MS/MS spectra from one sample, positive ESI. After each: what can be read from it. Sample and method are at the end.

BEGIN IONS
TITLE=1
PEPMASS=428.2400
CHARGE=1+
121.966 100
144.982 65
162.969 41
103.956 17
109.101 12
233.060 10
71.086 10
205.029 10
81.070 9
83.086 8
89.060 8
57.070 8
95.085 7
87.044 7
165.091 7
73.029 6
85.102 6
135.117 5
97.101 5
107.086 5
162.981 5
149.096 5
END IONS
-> Low-mass fragments fit 135.117 C10H15+, 109.101 C8H13+, 107.086 C8H11+, 97.101 C7H13+, 95.085 C7H11+, 89.060 C4H9O2+, 87.044 C4H7O2+, 85.102 C6H13+, 83.086 C6H11+, 81.070 C6H9+, 73.029 C3H5O2+, 71.086 C5H11+, 57.070 C4H9+. Eluted at 357 s.

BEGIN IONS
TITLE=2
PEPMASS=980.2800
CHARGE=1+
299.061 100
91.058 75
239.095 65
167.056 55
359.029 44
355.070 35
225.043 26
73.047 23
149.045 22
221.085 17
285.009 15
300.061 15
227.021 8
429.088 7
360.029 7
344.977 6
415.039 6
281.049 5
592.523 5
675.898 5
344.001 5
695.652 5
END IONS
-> Reads as siloxane background ion. (p = 0.95). Eluted at 371 s.

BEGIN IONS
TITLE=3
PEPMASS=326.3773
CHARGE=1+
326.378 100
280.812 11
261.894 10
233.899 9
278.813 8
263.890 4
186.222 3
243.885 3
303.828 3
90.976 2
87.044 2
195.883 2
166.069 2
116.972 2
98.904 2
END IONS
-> Ion formula probably C22H48N+. This spectrum alone may not be enough to confirm it. Eluted at 424 s.

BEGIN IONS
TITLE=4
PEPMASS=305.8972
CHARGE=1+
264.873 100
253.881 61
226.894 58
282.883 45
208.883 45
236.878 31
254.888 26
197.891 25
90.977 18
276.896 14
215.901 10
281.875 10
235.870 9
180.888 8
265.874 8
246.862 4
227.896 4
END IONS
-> Reads as inorganic or metal-containing ion. (p = 0.80). Eluted at 503 s.

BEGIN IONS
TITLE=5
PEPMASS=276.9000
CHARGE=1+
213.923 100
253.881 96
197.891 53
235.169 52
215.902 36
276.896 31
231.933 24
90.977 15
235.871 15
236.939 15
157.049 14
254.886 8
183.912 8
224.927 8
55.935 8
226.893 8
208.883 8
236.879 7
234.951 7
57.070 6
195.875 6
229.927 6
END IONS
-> Reads as inorganic or metal-containing ion. (p = 0.80). Eluted at 537 s.

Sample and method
Sample origin: Rattus norvegicus
Acquired on: Q Exactive
Material: feces
Project: ONR RatStudy
Accession: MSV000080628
